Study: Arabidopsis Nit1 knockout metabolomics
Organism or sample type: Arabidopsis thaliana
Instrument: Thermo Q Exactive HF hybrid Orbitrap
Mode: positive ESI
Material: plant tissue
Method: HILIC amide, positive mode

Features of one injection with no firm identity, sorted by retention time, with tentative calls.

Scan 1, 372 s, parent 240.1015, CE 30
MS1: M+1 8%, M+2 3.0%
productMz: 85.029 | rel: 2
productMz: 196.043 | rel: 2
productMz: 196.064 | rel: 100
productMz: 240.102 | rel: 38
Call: Tentative formulas, best first: C7H18N3O4S+, score 0.83. Top candidate: [M+H]+ of C7H17N3O4S.

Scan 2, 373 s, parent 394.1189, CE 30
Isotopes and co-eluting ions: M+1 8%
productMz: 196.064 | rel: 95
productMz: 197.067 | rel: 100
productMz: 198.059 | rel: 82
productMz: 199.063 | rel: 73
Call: Not annotated.

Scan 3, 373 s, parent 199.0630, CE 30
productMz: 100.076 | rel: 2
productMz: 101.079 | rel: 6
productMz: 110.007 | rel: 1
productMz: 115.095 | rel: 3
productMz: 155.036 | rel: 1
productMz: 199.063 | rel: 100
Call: Composition C6H13FNO3S+; not identified further. The selected precursor is its M+1 isotope peak.
